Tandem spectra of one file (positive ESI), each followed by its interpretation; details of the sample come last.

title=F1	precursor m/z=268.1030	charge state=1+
85.0289|3
98.9846|15
136.0615|100 <C5H6N5+>
137.0462|4
149.0231|13
177.0909|4
195.1016|12
END
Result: [M+H]+ of C10H13N5O4; a weak lead is Adenosine, Nc1ncnc2c1ncn2C1OC(CO)C(O)C1O or something close to it. Confidence 0.69. RT = 119 s.
Structure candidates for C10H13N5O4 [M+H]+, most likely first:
  Adenosine, Nc1ncnc2c1ncn2C1OC(CO)C(O)C1O: 0.30
  none of these: 0.70

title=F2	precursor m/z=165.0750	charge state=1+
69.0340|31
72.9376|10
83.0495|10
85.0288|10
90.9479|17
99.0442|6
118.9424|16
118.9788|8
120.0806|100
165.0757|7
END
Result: Small ions: 99.0442 C5H7O2+. Formula: undetermined. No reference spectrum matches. RT = 116 s

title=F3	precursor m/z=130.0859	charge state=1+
84.0448|31 <C4H6NO+ (C2H6O lost)>
84.0812|100 <C5H10N+ (CH2O2 lost)>
85.0845|4
88.0760|5 <C4H10NO+ (C2H2O lost)>
130.0861|49 <C6H12NO2+ precursor>
END
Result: Tentatively Pipecolic acid, O=C(O)C1CCCCN1 (C6H11NO2, [M+H]+). Class: Carboxylic acids and derivatives. Confidence 0.69. RT = 118 s.
Structure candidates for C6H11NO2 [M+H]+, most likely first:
  Pipecolic acid, O=C(O)C1CCCCN1: 0.69
  none of these: 0.31

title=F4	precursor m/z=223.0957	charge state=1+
67.0547|6 <C5H7+>
95.0493|13 <C6H7O+>
129.1383|16
149.0229|100 <C8H5O3+ (C4H10O lost)>
150.0263|5
177.0541|10 <C10H9O3+ (C2H6O lost)>
END
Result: [M+H]+ of C12H14O4, probably Diethyl phthalate, CCOC(=O)c1ccccc1C(=O)OCC. Class: Benzene and substituted derivatives. Confidence 0.77. RT = 120 s.
Structure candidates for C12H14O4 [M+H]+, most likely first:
  Diethyl phthalate, CCOC(=O)c1ccccc1C(=O)OCC: 0.77
  none of these: 0.23

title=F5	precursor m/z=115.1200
58.0659|26 <C3H8N+ (C3H7N lost)>
69.0705|26 <C5H9+ (CH6N2 lost)>
70.0657|21 <C4H8N+ (C2H7N lost)>
73.0653|9
88.0761|60
97.0651|13
98.0968|17 <C6H12N+ (NH3 lost)>
113.1072|7
115.1230|100 <C6H15N2+ precursor>
END
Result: C6H15N2+; most likely C6H14N2 as [M+H]+. No structure assigned. Confidence 0.82. RT = 120 s

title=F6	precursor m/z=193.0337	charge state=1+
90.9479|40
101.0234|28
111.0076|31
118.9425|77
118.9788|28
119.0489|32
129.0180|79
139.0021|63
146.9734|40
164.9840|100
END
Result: C6H9O7+; most likely C6H8O7 as [M+H]+. No structure assigned. Some main peaks are unassigned, so the spectrum may be mixed. RT = 117 s

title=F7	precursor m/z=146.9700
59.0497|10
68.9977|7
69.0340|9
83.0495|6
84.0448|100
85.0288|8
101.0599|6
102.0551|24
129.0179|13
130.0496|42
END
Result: Formula: undetermined. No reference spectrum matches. RT = 122 s

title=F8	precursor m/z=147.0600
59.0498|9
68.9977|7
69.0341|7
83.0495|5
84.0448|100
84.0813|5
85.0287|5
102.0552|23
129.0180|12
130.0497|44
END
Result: Small ions: 84.0813 C5H10N+, 84.0448 C4H6NO+, 69.0341 C4H5O+, 59.0498 C3H7O+. Often a marker: 84.0448 (glutamate or glutamine fragment); isomers are possible. Formula: undetermined. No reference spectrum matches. RT = 122 s

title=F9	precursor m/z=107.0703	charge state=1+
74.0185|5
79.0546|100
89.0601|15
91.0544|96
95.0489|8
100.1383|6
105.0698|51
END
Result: Ion formula C4H11O3+; adduct and structure open. A better scan would help confirm this. Some main peaks are unassigned, so the spectrum may be mixed. RT = 124 s

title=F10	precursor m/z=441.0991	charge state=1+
60.9879|5
85.0288|76 <C4H5O2+>
90.0254|6
97.0287|35 <C5H5O2+>
98.9845|100 <H4O4P+>
109.0285|9 <C6H5O2+>
127.0390|38 <C6H7O3+>
145.0498|25 <C6H9O4+>
291.6846|9
309.1524|7
END
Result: C12H26O15P+; most likely C12H25O15P as [M+H]+. No structure assigned. Confidence 0.84. RT = 120 s

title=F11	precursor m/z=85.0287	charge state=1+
55.0184|2 <C3H3O+ (CH2O lost)>
57.0340|10 <C3H5O+ (CO lost)>
67.0171|4 <C4H3O+ (H2O lost)>
67.0546|9
69.0762|2
71.0735|4
85.0288|100 <C4H5O2+ precursor>
END
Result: C4H5O2+; most likely C4H4O2 as [M+H]+. No structure assigned. Confidence 0.80. RT = 118 s

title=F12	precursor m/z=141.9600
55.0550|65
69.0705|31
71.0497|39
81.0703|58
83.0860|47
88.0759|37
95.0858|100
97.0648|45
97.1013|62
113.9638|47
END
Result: Formula: undetermined. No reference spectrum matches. RT = 122 s

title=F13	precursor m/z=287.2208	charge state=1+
69.0704|100 <C5H9+>
85.0287|31 <C4H5O2+>
95.0495|11 <C6H7O+>
107.0492|14 <C7H7O+>
111.1169|83 <C8H15+>
113.9638|33
119.0854|93 <C9H11+>
135.0806|27 <C9H11O+>
158.9737|12
196.9304|12
END
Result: [M+H]+ of C16H30O4; a weak lead is 2,2,4-Trimethyl-1,3-pentadienol diisobutyrate, CC(C)C(=O)OCC(C)(C)C(OC(=O)C(C)C)C(C)C or something close to it. Confidence 0.50. RT = 124 s.
Structure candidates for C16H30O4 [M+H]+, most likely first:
  2,2,4-Trimethyl-1,3-pentadienol diisobutyrate, CC(C)C(=O)OCC(C)(C)C(OC(=O)C(C)C)C(C)C: 0.36
  2,4,4-trimethylpentane-1,3-diyl bis(2-methylpropanoate), CC(C)C(=O)OCC(C)C(OC(=O)C(C)C)C(C)(C)C: 0.06
  none of these: 0.58

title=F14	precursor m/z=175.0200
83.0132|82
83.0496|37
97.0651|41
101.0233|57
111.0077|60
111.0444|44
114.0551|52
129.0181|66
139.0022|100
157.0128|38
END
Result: Formula: undetermined. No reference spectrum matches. RT = 125 s

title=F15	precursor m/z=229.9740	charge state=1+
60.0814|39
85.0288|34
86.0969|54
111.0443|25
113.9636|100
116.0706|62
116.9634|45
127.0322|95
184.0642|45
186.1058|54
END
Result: Probably not a sample metabolite as such: iron adduct ion, FeC6H8NO5+. Confidence 0.66. RT = 123 s

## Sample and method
The study covers: Bacteria, Fungi
Acquired on: Q Exactive Plus
Setting: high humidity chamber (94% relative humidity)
Material: building material coupon swab
Dataset: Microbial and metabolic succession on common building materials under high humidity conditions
